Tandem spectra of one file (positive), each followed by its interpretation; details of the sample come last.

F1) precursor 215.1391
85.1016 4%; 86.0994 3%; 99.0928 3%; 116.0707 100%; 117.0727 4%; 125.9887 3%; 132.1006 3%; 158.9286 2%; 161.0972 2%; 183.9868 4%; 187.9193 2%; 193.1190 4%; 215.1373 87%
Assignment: Low-mass fragments fit 116.0707 C5H10NO2+. Candidate ion formulas, none certain: C10H19N2O3+, score 0.38. Elutes at 0.5 min.

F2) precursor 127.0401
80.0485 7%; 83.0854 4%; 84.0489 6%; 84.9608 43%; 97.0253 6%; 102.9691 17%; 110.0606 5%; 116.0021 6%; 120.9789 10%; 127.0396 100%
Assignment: Likely inorganic or metal-containing ion. A better scan would help confirm this. Estimated probability 0.71. Elutes at 0.6 min.

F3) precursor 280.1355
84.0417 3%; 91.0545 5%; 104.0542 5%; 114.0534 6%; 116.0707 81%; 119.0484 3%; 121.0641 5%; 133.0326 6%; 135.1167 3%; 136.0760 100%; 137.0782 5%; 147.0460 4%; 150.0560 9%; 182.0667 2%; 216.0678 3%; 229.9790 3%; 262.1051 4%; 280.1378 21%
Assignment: Low-mass fragments fit 116.0707 C5H10NO2+. Candidate ion formulas, none certain: C15H22NO2S+, score 0.11. Elutes at 0.6 min.

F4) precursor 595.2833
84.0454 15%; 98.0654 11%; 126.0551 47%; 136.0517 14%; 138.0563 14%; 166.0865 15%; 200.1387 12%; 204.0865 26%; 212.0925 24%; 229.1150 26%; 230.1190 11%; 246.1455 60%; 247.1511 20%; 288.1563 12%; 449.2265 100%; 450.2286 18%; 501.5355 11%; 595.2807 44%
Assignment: Mass differences fit C6H10O4 to 449.2265. Low-mass fragments fit 138.0563 C7H8NO2+, 84.0454 C4H6NO+. Elutes at 0.7 min.

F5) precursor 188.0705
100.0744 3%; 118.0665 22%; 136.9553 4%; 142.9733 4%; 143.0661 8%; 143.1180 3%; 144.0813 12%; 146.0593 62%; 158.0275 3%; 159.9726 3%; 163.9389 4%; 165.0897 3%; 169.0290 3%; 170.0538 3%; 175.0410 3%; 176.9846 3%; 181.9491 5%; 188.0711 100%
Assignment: Ion formula C11H10NO2+; adduct and structure open. Elutes at 0.9 min.

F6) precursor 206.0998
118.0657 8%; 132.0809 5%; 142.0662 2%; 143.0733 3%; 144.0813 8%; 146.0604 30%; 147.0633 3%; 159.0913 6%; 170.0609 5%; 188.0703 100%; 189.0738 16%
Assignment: Low-mass fragments fit 144.0813 C10H10N+, 132.0809 C9H10N+, 118.0657 C8H8N+. Elutes at 0.9 min.

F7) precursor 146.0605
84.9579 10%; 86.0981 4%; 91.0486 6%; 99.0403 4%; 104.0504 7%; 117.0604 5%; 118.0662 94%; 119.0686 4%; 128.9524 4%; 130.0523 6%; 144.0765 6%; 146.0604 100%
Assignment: Ion formula C9H8NO+; adduct and structure open. A better scan would help confirm this. Estimated probability 0.93. Elutes at 1.0 min.
Peak formulas, by exact mass: 146.0604 = C9H8NO+ (precursor); 118.0662 = C8H8N+ (CO lost); 104.0504 = C7H6N+ (C2H2O lost)

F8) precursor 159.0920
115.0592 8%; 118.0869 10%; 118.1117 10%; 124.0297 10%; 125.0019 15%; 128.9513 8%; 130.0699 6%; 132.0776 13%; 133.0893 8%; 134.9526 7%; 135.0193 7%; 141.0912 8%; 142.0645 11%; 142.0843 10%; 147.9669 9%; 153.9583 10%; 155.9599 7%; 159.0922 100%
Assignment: Tentative composition C10H11N2+. Elutes at 1.0 min.

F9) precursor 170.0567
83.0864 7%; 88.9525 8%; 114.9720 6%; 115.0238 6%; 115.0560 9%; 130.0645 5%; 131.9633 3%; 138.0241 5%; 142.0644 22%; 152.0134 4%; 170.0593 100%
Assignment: Tentative composition C9H9NNaO+. This ion alone may not settle the call. Elutes at 1.0 min.

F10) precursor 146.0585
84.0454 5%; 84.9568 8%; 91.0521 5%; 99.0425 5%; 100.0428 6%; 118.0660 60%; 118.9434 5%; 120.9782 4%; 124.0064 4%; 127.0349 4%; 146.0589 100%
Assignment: Low-mass fragments fit 84.0454 C4H6NO+. Elutes at 1.0 min.

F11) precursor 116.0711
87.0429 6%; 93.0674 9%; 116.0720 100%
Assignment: Ion formula C5H10NO2+; adduct and structure open. Possibly formed in the source. Elutes at 1.0 min.

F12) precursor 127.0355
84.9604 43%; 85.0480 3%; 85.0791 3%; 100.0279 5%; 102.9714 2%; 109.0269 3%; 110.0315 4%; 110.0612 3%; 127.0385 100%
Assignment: Likely inorganic or metal-containing ion. A better scan would help confirm this. Estimated probability 0.68. Elutes at 1.2 min.

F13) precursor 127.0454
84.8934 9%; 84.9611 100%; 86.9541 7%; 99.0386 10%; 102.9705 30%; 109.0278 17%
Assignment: Likely inorganic or metal-containing ion. A better scan would help confirm this. Estimated probability 0.53. Elutes at 1.2 min.

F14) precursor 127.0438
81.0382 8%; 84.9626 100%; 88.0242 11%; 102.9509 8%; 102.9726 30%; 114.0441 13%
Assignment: Likely inorganic or metal-containing ion. A better scan would help confirm this. Estimated probability 0.65. Elutes at 1.4 min.

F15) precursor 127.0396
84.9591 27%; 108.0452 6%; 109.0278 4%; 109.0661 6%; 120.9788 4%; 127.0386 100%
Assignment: Ion formula C6H7O3+; adduct and structure open. A better scan would help confirm this. Elutes at 1.4 min.

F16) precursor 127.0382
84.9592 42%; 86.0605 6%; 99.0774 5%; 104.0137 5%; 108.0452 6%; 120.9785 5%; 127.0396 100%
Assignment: Tentative composition C6H7O3+. A better scan would help confirm this. Elutes at 1.5 min.

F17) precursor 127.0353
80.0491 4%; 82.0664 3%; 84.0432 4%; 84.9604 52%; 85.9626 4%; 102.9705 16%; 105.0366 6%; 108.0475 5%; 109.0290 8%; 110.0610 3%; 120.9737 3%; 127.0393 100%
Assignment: Likely inorganic or metal-containing ion. Estimated probability 0.80. Elutes at 1.7 min.

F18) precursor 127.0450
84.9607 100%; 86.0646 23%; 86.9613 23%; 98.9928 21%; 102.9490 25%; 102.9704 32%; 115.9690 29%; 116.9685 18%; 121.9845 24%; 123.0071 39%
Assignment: Likely inorganic or metal-containing ion. A better scan would help confirm this. Estimated probability 0.63. Elutes at 1.7 min.

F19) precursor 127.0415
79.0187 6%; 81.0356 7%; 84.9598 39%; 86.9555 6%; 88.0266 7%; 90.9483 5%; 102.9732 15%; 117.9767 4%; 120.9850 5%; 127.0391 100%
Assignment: Likely inorganic or metal-containing ion. Estimated probability 0.80. Elutes at 1.8 min.

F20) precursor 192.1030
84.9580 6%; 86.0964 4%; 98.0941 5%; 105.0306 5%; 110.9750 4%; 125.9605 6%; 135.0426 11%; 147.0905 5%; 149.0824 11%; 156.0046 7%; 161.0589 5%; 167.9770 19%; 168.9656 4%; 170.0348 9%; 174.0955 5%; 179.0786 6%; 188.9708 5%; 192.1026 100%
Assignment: Tentative composition C11H14NO2+. A better scan would help confirm this. Elutes at 2.1 min.

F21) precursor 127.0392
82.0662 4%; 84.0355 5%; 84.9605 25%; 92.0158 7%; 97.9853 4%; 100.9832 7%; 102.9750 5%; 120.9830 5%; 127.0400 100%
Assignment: Tentative composition C6H7O3+. A better scan would help confirm this. Elutes at 2.1 min.

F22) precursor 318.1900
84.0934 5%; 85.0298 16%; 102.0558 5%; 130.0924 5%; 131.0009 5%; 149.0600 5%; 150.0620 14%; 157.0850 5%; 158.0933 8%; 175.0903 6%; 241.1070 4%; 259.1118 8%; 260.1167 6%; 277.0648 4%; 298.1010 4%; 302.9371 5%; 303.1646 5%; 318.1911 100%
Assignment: Ion formula C15H28NO6+; adduct and structure open. A better scan would help confirm this. Elutes at 2.2 min.

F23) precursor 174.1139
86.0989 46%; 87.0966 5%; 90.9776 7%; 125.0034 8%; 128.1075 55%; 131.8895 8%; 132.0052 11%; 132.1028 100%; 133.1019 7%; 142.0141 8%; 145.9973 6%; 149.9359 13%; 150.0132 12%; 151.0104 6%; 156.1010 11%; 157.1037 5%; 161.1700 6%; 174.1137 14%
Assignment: Mass differences fit C2H2O to 132.1028, CH2O2 to 128.1075. Low-mass fragments fit 133.1019 C10H13+, 132.1028 C6H14NO2+. Elutes at 2.2 min.

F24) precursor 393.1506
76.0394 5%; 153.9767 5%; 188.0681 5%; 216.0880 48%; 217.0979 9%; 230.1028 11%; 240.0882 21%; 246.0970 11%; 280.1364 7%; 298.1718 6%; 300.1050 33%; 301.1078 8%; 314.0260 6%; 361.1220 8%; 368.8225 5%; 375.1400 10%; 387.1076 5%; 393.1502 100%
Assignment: Tentative composition C16H21N6O6+. A better scan would help confirm this. Estimated probability 0.72. Elutes at 2.3 min.
Peak formulas, by exact mass: 393.1502 = C16H21N6O6+ (precursor); 246.0970 = C10H16NO6+ (C6H5N5 lost); 230.1028 = C10H16NO5+ (C6H5N5O lost); 217.0979 = C12H13N2O2+ (C4H8N4O4 lost); 188.0681 = C6H10N3O4+; 76.0394 = C2H6NO2+
Candidates for C16H20N6O6 [M+H]+, with the chance of each: COC(=O)NC(C(=O)OC)C(O)Cc1c(C)nc2n(C)c3nc[nH]c3c(=O)n12 (31%); other (69%)

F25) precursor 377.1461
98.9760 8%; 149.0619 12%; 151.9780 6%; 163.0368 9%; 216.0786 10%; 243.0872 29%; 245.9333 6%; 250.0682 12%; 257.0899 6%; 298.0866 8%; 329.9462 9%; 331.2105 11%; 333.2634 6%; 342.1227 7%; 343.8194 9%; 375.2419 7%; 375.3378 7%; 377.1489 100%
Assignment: [M+H]+ of C17H20N4O6; best candidate, uncertain: Riboflavin, Cc1cc2nc3c(=O)[nH]c(=O)nc-3n(CC(O)C(O)C(O)CO)c2cc1C. Elutes at 2.4 min.

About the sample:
Sample origin: Homo sapiens
Acquired on: impact
Study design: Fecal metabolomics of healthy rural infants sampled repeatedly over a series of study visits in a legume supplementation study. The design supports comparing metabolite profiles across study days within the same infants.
Sample metadata: extract: ethanol-water (9:1); method: C18 reverse phase, ESI positive, Maxis Impact HD; clinical group: healthy; time: day 2; material: feces
Project: Malawi Legume Study
Tags: Stool, metabolomics
Accession: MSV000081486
